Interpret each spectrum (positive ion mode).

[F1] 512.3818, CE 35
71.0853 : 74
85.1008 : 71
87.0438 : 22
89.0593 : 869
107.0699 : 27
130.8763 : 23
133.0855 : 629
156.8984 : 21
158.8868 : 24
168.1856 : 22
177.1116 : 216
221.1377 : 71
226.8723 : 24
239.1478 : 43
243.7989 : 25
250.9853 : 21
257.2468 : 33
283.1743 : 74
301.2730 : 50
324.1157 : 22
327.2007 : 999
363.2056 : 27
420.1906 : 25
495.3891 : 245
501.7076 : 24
Fragments with one fitting formula: 89.0593 C4H9O2+, 85.1008 C6H13+, 71.0853 C5H11+. Elutes at 3.0 min.

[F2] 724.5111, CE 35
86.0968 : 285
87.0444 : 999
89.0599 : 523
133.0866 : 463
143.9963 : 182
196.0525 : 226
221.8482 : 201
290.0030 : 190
Fragments with one fitting formula: 89.0599 C4H9O2+, 87.0444 C4H7O2+, 86.0968 C5H12N+. The spectrum may be mixed. Elutes at 3.1 min.

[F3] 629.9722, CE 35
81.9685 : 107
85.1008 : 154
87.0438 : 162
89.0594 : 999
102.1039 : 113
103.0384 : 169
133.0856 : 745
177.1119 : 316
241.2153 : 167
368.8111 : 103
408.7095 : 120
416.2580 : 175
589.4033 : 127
Fragments with one fitting formula: 103.0384 C4H7O3+, 89.0594 C4H9O2+, 87.0438 C4H7O2+, 85.1008 C6H13+. The spectrum may be mixed. Elutes at 3.2 min.

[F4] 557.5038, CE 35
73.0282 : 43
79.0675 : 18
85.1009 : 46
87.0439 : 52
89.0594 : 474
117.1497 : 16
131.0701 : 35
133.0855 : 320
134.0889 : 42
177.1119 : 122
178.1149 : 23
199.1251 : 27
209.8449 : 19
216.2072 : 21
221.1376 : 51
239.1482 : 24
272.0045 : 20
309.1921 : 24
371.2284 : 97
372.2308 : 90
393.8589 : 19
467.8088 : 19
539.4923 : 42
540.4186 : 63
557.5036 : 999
Fragments with one fitting formula: 131.0701 C6H11O3+, 89.0594 C4H9O2+, 87.0439 C4H7O2+, 85.1009 C6H13+, 73.0282 C3H5O2+. The spectrum may be mixed. Elutes at 3.2 min.

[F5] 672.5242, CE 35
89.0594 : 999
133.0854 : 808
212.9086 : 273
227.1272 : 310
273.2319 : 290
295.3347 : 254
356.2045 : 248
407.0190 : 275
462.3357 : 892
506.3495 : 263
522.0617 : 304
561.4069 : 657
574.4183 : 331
Fragments with one fitting formula: 89.0594 C4H9O2+. The spectrum may be mixed. Elutes at 3.3 min.

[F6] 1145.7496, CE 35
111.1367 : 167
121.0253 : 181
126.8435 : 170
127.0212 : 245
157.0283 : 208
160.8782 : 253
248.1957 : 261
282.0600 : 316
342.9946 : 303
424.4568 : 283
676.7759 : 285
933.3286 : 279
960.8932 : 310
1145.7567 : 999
Tentative composition C56H114KO20+. This ion alone may not settle the call. Elutes at 3.3 min.

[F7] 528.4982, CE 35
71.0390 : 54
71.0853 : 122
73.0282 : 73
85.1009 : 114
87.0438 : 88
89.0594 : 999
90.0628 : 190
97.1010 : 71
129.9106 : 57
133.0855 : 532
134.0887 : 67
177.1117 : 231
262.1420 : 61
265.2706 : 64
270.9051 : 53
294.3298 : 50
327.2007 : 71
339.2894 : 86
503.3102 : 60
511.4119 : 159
Fragments with one fitting formula: 97.1010 C7H13+, 89.0594 C4H9O2+, 87.0438 C4H7O2+, 85.1009 C6H13+, 73.0282 C3H5O2+, 71.0853 C5H11+. The spectrum may be mixed. Elutes at 3.4 min.

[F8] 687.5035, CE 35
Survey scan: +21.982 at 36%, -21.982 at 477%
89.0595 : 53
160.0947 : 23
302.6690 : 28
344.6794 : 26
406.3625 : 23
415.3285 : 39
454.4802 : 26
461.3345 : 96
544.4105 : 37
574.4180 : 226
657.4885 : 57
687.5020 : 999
Ion C37H68N4NaO6+, likely [M+Na]+ of C37H68N4O6; structure open. This ion alone may not settle the call. Elutes at 3.5 min.
Annotated peaks: 406.3625 C21H48N3O4+ | 415.3285 C24H44N2NaO2+ | 657.4885 C36H66N4NaO5+ | 687.5020 C37H68N4NaO6+ (precursor)

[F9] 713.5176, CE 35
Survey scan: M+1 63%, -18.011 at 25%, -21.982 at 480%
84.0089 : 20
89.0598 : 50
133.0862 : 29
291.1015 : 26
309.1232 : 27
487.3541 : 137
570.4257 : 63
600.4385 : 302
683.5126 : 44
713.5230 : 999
Fragments with one fitting formula: 89.0598 C4H9O2+. Elutes at 3.6 min.

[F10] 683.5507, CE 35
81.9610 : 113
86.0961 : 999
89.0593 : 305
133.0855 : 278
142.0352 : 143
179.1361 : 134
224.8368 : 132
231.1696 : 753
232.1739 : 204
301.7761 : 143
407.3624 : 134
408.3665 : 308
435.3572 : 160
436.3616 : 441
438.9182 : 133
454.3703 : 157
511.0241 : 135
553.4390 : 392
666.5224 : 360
Ion C37H72N5O6+, likely [M+NH4]+ of C37H68N4O6; structure open. The selected precursor is its M+1 isotope peak. The spectrum may be mixed. Elutes at 3.6 min.

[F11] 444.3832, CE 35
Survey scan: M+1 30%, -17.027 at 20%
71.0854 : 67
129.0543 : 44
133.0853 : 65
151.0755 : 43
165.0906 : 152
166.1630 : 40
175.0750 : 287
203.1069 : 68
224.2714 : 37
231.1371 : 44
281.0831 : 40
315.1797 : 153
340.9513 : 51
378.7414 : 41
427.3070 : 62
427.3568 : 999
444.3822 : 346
Formula candidates: C29H50NO2+ (52% of fragment height). The first would be C29H49NO2 as [M+H]+. Assuming C29H50NO2+: assigned ions: 427.3568 C29H47O2+, 231.1371 C15H19O2+, 203.1069 C13H15O2+, 175.0750 C11H11O2+, 165.0906 C10H13O2+, 151.0755 C9H11O2+, 71.0854 C5H11+. Losses from the precursor: NH3 to 427.3568. Elutes at 3.8 min.

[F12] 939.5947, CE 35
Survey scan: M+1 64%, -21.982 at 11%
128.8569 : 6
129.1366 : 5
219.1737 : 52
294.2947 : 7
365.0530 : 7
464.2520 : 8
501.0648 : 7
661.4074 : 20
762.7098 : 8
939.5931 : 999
Tentatively CC(C)(C)c1cc(CCC(=O)OCC(CO)(COC(=O)CCc2cc(C(C)(C)C)c(O)c(C(C)(C)C)c2)COC(=O)CCc2cc(C(C)(C)C)c(O)c(C(C)(C)C)c2)cc(C(C)(C)C)c1O (C56H84O10, [M+Na]+). Elutes at 3.8 min.
Annotated peaks: 219.1737 C15H23O+ | 464.2520 C27H37NaO5+• | 939.5931 C56H84NaO10+ (precursor)
Candidates for C56H84O10 [M+Na]+, with the chance of each: 0.69 CC(C)(C)c1cc(CCC(=O)OCC(CO)(COC(=O)CCc2cc(C(C)(C)C)c(O)c(C(C)(C)C)c2)COC(=O)CCc2cc(C(C)(C)C)c(O)c(C(C)(C)C)c2)cc(C(C)(C)C)c1O | 0.31 not listed

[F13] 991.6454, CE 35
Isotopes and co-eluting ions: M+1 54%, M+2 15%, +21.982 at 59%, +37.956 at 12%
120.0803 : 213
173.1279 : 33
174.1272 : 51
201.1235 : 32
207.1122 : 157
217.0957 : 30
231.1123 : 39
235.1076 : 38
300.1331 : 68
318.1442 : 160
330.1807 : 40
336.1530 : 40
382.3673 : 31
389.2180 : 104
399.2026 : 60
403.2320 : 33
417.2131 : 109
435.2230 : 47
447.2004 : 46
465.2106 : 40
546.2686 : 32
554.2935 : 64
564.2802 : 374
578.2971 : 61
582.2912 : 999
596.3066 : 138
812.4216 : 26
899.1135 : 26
Fragments with one fitting formula: 174.1272 C12H16N+, 120.0803 C8H10N+. Elutes at 3.8 min.

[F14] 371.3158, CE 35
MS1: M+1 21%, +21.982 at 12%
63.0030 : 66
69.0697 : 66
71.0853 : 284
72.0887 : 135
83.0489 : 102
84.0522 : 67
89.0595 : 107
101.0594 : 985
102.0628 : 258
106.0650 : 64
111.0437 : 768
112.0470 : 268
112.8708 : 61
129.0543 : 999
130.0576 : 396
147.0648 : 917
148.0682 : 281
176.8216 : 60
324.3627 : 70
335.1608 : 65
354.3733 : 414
Likely Di(2-ethylhexyl) adipate, CCCCC(CC)COC(=O)CCCCC(=O)OCC(CC)CCCC (C22H42O4, [M+H]+). Likely class: Fatty Acyls. Elutes at 3.8 min.
Annotated peaks: 69.0697 C5H9+ | 71.0853 C5H11+ | 83.0489 C5H7O+ | 101.0594 C5H9O2+ | 111.0437 C6H7O2+ | 129.0543 C6H9O3+ | 147.0648 C6H11O4+
Candidates for C22H42O4 [M+H]+, with the chance of each: 0.86 Di(2-ethylhexyl) adipate, CCCCC(CC)COC(=O)CCCCC(=O)OCC(CC)CCCC | 0.14 not listed

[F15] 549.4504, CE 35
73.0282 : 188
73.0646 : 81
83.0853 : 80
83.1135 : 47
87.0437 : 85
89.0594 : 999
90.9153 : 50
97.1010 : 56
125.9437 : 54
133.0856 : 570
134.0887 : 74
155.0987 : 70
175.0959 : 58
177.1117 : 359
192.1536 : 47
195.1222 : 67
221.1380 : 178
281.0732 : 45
Fragments with one fitting formula: 97.1010 C7H13+, 89.0594 C4H9O2+, 87.0437 C4H7O2+, 83.0853 C6H11+, 73.0646 C4H9O+, 73.0282 C3H5O2+. Elutes at 3.8 min.

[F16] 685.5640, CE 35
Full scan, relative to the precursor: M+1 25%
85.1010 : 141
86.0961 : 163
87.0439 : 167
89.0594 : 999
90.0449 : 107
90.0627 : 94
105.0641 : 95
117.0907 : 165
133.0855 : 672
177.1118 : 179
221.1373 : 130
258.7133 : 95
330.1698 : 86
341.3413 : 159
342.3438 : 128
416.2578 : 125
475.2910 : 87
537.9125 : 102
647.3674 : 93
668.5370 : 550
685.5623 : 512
Tentatively CCCCCCCCCCCCCCCCCCOCCOCCOCCOCCOCCOCCOCCOCCOCCO or a related isomer (C36H74O10, [M+NH4]+). The selected precursor is its M+1 isotope peak. Elutes at 3.9 min.

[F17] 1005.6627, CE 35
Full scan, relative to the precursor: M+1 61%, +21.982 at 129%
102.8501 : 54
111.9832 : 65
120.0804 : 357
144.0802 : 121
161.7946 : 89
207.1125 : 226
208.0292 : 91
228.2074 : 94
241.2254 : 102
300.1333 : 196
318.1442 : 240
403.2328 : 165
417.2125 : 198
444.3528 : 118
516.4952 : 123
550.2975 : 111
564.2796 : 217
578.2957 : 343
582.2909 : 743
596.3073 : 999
Fragments with one fitting formula: 144.0802 C10H10N+, 120.0804 C8H10N+. Elutes at 4.0 min.

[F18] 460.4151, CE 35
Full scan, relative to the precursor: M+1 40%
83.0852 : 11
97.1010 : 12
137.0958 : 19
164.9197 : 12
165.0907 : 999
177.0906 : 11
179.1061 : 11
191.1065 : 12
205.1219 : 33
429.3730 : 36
Tentative composition C30H54NO2+. Elutes at 4.0 min.
Annotated peaks: 165.0907 C10H13O2+

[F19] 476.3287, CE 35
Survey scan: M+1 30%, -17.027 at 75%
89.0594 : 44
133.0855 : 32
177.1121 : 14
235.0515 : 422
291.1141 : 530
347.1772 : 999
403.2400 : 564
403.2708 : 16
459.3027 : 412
Tentatively bis(2,4-ditert-butylphenyl) hydrogen phosphite, CC(C)(C)c1ccc(OP(O)Oc2ccc(C(C)(C)C)cc2C(C)(C)C)c(C(C)(C)C)c1 (C28H43O3P, [M+NH4]+). Likely class: Benzene and substituted derivatives. Elutes at 4.1 min.
Annotated peaks: 235.0515 C12H12O3P+ | 291.1141 C16H20O3P+ | 347.1772 C20H28O3P+ | 403.2400 C24H36O3P+ | 459.3027 C28H44O3P+
Candidates for C28H43O3P [M+NH4]+, with the chance of each: 0.56 bis(2,4-ditert-butylphenyl) hydrogen phosphite, CC(C)(C)c1ccc(OP(O)Oc2ccc(C(C)(C)C)cc2C(C)(C)C)c(C(C)(C)C)c1 | 0.44 not listed

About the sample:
Species: Homo sapiens
Mass spectrometer: Obitrap ID-X Tribrid
Material: tibial bone
Decomposition stage: Skeletonised
Clinical group: deceased body donor
Time: 219 days post-mortem
Method: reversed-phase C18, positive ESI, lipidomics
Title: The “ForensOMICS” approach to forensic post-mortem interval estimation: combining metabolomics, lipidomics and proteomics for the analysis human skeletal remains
